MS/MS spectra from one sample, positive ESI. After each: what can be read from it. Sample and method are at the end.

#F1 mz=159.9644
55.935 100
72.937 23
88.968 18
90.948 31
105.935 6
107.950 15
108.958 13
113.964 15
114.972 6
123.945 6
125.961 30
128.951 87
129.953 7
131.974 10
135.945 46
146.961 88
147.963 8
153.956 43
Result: Reads as inorganic or metal-containing ion. Retention time: 1.7 min.

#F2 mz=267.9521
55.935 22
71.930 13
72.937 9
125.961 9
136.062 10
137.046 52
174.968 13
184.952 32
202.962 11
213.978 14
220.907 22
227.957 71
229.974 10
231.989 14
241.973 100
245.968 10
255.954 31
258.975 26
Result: Reads as inorganic or metal-containing ion. Retention time: 0.4 min.

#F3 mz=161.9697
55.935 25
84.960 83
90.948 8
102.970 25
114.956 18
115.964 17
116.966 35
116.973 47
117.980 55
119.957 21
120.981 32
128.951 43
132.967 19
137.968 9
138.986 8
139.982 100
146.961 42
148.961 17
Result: Reads as inorganic or metal-containing ion. Retention time: 5.1 min.

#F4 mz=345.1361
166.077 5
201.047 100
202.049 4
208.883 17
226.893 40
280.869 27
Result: [M+H]+ of C19H21ClN2O2; best candidate, uncertain: De(carboxymethoxy) cetirizine acetic acid, O=C(O)CN1CCN(C(c2ccccc2)c2ccc(Cl)cc2)CC1. Class: Benzene and substituted derivatives. Retention time: 5.5 min.
Peaks:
  201.047 C13H10Cl+
Possible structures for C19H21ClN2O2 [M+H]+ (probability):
  De(carboxymethoxy) cetirizine acetic acid, O=C(O)CN1CCN(C(c2ccccc2)c2ccc(Cl)cc2)CC1 (0.56)
  none of these (0.44)

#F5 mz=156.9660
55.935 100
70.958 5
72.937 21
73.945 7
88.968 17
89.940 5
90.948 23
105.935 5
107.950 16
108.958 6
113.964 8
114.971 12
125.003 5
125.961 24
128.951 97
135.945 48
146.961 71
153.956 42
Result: Reads as inorganic or metal-containing ion. Retention time: 0.9 min.

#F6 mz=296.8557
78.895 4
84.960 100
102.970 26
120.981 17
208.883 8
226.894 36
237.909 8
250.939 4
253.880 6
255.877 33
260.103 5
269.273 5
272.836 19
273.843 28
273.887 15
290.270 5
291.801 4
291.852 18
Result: Reads as inorganic or metal-containing ion. Retention time: 0.5 min.

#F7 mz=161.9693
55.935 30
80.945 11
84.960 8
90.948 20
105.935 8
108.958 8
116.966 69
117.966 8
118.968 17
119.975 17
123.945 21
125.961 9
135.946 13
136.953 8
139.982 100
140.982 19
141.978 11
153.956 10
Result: Reads as inorganic or metal-containing ion. Retention time: 3.3 min.

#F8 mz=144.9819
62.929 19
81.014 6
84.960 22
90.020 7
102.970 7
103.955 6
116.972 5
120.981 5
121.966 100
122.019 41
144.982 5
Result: Reads as inorganic or metal-containing ion. Retention time: 6.0 min.

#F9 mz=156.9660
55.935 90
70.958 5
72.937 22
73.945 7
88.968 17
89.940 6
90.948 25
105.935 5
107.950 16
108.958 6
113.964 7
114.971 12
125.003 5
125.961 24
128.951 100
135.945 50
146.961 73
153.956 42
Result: Reads as inorganic or metal-containing ion. Retention time: 3.6 min.

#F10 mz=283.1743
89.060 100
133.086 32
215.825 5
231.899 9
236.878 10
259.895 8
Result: [M+H]+ of C12H26O7; best candidate, uncertain: Hexaethylene glycol, OCCOCCOCCOCCOCCOCCO. Class: Organooxygen compounds. Retention time: 3.0 min.
Peaks:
  133.086 C6H13O3+
  89.060 C4H9O2+
Possible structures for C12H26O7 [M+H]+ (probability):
  Hexaethylene glycol, OCCOCCOCCOCCOCCOCCO (0.63)
  none of these (0.37)

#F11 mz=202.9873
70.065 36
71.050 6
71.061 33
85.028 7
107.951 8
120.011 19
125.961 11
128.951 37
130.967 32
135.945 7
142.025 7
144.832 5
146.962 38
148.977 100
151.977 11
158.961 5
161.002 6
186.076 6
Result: Reads as inorganic or metal-containing ion. Retention time: 0.4 min.

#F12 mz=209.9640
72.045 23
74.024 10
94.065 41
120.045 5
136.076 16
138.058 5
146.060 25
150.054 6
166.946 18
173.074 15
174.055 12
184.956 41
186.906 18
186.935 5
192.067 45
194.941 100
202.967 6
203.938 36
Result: Formula: undetermined. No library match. Retention time: 0.6 min.

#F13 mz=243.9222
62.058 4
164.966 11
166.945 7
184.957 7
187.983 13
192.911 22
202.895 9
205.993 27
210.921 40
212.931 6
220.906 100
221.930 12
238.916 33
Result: Reads as inorganic or metal-containing ion. Retention time: 3.7 min.

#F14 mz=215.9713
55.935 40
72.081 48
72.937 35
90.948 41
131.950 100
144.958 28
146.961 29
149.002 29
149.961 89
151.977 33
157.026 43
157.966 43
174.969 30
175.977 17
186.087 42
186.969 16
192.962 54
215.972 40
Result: Reads as inorganic or metal-containing ion. Retention time: 0.4 min.

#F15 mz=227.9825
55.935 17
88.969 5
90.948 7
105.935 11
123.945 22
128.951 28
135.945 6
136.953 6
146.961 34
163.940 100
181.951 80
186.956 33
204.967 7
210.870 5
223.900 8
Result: Reads as inorganic or metal-containing ion. Retention time: 0.5 min.

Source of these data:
Sample origin: Homo sapiens
Acquired on: Q Exactive
Method: Luna 1.6 um C18 PS
Dose: dilution factor 25
Material: serum (NIST SRM 1950)
Extract: 80% ethanol
Dataset: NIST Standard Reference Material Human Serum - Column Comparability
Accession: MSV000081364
